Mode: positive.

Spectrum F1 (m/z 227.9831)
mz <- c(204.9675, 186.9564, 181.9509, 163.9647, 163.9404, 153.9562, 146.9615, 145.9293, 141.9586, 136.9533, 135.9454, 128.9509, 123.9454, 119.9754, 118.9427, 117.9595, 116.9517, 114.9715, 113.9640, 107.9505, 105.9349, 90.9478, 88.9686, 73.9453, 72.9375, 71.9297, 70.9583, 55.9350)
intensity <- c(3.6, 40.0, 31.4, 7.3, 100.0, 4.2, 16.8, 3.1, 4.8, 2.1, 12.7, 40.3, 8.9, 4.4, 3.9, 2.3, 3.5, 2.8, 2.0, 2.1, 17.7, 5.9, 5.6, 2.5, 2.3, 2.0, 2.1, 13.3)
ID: Reads as inorganic or metal-containing ion. Estimated probability 0.80. RT = 8.4 min

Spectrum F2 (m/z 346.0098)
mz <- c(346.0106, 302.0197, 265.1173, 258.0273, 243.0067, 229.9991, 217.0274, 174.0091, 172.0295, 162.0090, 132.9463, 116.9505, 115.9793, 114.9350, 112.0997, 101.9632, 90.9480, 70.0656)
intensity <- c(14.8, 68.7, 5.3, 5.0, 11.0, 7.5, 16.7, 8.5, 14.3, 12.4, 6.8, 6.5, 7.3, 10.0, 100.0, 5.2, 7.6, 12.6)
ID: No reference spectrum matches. No confident formula. Precursor loses CO2 to 302.0197. RT = 8.5 min

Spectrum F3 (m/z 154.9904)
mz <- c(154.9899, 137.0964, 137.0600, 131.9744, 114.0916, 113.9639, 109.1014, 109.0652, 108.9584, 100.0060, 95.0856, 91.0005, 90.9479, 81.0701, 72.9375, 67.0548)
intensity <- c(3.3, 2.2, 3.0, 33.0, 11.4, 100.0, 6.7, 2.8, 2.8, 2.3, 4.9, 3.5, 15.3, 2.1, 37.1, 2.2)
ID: Reads as inorganic or metal-containing ion. Estimated probability 0.80. RT = 8.5 min

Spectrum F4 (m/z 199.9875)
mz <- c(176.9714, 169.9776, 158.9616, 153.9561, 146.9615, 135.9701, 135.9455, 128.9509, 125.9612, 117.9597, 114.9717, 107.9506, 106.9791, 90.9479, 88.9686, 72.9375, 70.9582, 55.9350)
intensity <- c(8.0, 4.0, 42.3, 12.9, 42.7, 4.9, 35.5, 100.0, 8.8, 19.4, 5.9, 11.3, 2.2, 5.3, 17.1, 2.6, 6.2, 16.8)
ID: Reads as inorganic or metal-containing ion. Estimated probability 0.80. RT = 8.5 min

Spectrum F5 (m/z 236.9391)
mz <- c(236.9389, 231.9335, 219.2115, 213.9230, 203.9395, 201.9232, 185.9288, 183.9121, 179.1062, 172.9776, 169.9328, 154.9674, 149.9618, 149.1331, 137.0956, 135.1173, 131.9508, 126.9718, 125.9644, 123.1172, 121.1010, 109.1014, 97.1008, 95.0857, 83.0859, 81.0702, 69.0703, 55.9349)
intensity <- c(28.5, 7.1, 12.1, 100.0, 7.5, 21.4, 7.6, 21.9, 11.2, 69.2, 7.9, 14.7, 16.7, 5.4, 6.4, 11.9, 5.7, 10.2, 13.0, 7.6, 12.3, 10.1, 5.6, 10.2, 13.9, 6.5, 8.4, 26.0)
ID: Reads as inorganic or metal-containing ion. Estimated probability 0.80. RT = 8.7 min

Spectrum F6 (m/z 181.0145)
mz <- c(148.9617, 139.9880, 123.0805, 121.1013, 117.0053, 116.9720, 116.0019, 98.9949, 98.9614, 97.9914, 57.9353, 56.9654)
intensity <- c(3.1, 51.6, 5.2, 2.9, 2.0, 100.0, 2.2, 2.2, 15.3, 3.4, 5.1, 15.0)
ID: Reads as inorganic or metal-containing ion. Estimated probability 0.80. RT = 8.8 min

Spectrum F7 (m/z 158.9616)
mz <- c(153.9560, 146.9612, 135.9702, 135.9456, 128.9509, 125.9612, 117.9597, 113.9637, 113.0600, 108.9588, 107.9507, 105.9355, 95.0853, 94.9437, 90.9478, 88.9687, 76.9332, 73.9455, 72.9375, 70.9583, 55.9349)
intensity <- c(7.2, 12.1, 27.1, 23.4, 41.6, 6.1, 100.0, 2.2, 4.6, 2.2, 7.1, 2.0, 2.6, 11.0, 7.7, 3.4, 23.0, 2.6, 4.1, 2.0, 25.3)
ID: Reads as inorganic or metal-containing ion. Estimated probability 0.80. RT = 8.9 min

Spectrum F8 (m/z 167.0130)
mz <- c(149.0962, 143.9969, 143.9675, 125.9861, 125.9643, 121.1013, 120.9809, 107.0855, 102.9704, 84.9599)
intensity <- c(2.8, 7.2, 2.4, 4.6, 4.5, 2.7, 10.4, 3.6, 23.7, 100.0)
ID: Reads as inorganic or metal-containing ion. Estimated probability 0.80. RT = 8.9 min

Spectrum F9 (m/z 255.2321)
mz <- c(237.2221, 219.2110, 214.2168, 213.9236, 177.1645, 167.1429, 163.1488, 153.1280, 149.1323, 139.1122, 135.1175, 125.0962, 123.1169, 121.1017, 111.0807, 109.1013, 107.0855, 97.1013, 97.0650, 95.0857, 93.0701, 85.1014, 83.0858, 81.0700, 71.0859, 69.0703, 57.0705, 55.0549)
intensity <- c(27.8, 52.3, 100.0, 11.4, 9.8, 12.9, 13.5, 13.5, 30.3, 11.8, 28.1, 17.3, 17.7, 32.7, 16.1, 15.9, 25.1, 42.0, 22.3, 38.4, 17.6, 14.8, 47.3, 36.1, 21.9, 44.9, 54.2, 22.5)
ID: Ion formula C16H31O2+; adduct and structure open. Estimated probability 1.00. RT = 8.9 min.
Annotated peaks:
55.0549 C4H7+
57.0705 C4H9+ (C12H22O2 lost)
69.0703 C5H9+ (C11H22O2 lost)
71.0859 C5H11+ (C11H20O2 lost)
81.0700 C6H9+ (C10H22O2 lost)
83.0858 C6H11+ (C10H20O2 lost)
85.1014 C6H13+ (C10H18O2 lost)
93.0701 C7H9+ (C9H22O2 lost)
95.0857 C7H11+ (C9H20O2 lost)
97.0650 C6H9O+ (C10H22O lost)
97.1013 C7H13+ (C9H18O2 lost)
107.0855 C8H11+ (C8H20O2 lost)
109.1013 C8H13+ (C8H18O2 lost)
111.0807 C7H11O+ (C9H20O lost)
121.1017 C9H13+ (C7H18O2 lost)
123.1169 C9H15+ (C7H16O2 lost)
125.0962 C8H13O+ (C8H18O lost)
135.1175 C10H15+ (C6H16O2 lost)
139.1122 C9H15O+ (C7H16O lost)
153.1280 C10H17O+ (C6H14O lost)
167.1429 C11H19O+ (C5H12O lost)
177.1645 C13H21+ (C3H10O2 lost)
219.2110 C16H27+ (2 H2O lost)
237.2221 C16H29O+ (H2O lost)

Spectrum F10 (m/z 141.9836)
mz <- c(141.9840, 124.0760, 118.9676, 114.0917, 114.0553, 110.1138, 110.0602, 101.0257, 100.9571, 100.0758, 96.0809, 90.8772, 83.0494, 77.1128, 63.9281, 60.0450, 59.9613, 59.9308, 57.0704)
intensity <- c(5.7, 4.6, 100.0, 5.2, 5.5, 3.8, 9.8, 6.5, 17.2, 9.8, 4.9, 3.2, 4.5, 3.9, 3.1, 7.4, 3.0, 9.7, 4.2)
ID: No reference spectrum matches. No confident formula. RT = 8.9 min

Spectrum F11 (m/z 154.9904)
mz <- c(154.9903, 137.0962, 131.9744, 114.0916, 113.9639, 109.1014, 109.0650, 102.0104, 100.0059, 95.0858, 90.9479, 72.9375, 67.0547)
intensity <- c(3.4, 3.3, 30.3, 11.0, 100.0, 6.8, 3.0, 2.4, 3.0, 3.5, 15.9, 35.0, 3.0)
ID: Reads as inorganic or metal-containing ion. Estimated probability 0.80. RT = 8.9 min

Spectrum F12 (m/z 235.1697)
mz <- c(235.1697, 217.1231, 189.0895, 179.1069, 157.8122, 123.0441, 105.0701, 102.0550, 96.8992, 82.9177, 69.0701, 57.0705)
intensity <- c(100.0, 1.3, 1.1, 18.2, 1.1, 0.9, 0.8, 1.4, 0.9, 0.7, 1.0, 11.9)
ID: [M+H]+ of C15H22O2, probably 3,5-Ditert-butyl-4-hydroxybenzaldehyde, CC(C)(C)c1cc(C=O)cc(C(C)(C)C)c1O. Estimated probability 0.87. RT = 9.0 min.
Annotated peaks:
57.0705 C4H9+ (C11H14O2 lost)
69.0701 C5H9+ (C10H14O2 lost)
105.0701 C8H9+ (C7H14O2 lost)
123.0441 C7H7O2+ (C8H16 lost)
179.1069 C11H15O2+ (C4H8 lost)
235.1697 precursor
Structure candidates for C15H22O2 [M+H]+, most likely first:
3,5-Ditert-butyl-4-hydroxybenzaldehyde, CC(C)(C)c1cc(C=O)cc(C(C)(C)C)c1O, p=0.87
3,5-Di-tert-butylsalicylaldehyde, CC(C)(C)c1cc(C=O)c(O)c(C(C)(C)C)c1, p=0.06
other, p=0.07

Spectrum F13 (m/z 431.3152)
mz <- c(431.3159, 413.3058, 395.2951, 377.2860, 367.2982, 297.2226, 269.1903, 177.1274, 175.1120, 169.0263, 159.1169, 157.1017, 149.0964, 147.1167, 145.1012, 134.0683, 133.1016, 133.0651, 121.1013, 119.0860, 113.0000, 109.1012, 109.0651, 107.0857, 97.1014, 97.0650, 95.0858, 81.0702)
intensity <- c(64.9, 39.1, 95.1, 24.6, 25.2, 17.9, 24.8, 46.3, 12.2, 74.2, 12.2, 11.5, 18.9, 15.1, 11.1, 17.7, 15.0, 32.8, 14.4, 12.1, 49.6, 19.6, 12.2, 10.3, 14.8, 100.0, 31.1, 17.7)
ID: [M+H]+ of C27H42O4; best candidate, uncertain: CC(CCCC(C)C1CCC2C3C(O)CC4=CC(=O)CCC4(C)C3CCC12C)C(=O)O. Likely class: Steroids and steroid derivatives. Estimated probability 0.53. RT = 9.0 min.
Annotated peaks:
81.0702 C6H9+
95.0858 C7H11+
97.0650 C6H9O+
97.1014 C7H13+
107.0857 C8H11+
109.0651 C7H9O+
109.1012 C8H13+
119.0860 C9H11+
121.1013 C9H13+
133.0651 C9H9O+
133.1016 C10H13+
145.1012 C11H13+
147.1167 C11H15+
149.0964 C10H13O+
157.1017 C12H13+
159.1169 C12H15+
175.1120 C12H15O+
177.1274 C12H17O+
269.1903 C19H25O+ (C8H18O3 lost)
297.2226 C21H29O+ (C6H14O3 lost)
395.2951 C27H39O2+ (2 H2O lost)
413.3058 C27H41O3+ (H2O lost)
431.3159 precursor
Structure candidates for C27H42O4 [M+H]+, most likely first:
CC(CCCC(C)C1CCC2C3C(O)CC4=CC(=O)CCC4(C)C3CCC12C)C(=O)O, p=0.53
CC(CCCC(C)C1C(O)CC2C3CC=C4CC(=O)CCC4(C)C3CCC21C)C(=O)O, p=0.05
CC(CCCC(C)C1(O)CCC2C3CCC4=CC(=O)CCC4(C)C3CCC21C)C(=O)O, p=0.04
CC(CCCC(C)C1CCC2C3CCC4=CC(=O)C(O)CC4(C)C3CCC12C)C(=O)O, p=0.04
other, p=0.34

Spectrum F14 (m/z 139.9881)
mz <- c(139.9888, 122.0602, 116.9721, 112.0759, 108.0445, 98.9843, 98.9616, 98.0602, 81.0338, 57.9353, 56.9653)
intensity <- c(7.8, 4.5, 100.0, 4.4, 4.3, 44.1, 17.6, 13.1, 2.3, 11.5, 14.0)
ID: Reads as inorganic or metal-containing ion. Estimated probability 0.80. RT = 9.1 min

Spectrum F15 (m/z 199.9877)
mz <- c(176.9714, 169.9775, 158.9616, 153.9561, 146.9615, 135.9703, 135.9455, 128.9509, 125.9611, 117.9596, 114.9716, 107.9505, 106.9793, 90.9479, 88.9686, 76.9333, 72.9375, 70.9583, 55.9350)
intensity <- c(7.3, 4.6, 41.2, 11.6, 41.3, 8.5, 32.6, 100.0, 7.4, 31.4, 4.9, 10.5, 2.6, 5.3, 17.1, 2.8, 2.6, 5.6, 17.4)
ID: Reads as inorganic or metal-containing ion. Estimated probability 0.80. RT = 9.1 min

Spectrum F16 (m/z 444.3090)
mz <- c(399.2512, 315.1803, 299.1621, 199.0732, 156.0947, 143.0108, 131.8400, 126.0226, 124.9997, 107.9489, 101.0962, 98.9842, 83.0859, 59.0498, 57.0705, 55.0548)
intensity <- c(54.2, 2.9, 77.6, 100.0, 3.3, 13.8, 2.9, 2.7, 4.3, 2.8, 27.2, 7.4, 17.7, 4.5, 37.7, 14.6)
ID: C20H47NO7P+; most likely C20H43O7P as [M+NH4]+. No structure assigned. Estimated probability 0.88. RT = 9.2 min.
Annotated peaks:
55.0548 C4H7+
57.0705 C4H9+
59.0498 C3H7O+
83.0859 C6H11+
98.9842 H4O4P+
101.0962 C6H13O+
124.9997 C2H6O4P+
143.0108 C2H8O5P+
199.0732 C6H16O5P+
299.1621 C12H28O6P+ (C8H19NO lost)
399.2512 C18H40O7P+ (C2H7N lost)

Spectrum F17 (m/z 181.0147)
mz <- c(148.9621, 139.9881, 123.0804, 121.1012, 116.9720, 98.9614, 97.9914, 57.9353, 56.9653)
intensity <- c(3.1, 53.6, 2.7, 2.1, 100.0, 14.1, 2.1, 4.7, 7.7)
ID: Reads as inorganic or metal-containing ion. Estimated probability 0.80. RT = 9.2 min

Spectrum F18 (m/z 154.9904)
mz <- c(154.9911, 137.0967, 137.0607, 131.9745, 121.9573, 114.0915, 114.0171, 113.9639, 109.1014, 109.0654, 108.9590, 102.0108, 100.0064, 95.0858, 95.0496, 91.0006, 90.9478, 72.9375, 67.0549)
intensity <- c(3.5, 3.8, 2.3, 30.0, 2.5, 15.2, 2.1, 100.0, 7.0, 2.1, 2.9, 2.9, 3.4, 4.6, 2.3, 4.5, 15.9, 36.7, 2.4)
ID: Reads as inorganic or metal-containing ion. Estimated probability 0.80. RT = 9.2 min

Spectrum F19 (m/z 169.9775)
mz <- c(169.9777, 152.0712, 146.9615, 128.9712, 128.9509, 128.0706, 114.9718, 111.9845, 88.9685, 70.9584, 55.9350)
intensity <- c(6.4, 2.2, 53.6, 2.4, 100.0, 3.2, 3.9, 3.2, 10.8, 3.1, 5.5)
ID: Reads as inorganic or metal-containing ion. Estimated probability 0.80. RT = 9.3 min

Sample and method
Species: Mus musculus
Instrument: Q Exactive
Study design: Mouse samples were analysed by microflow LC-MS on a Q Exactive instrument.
Preparation in this study: Microflow LC on a Q Exactive.
Method: microflow LC, Q Exactive
Project: 07192021 samples QE data
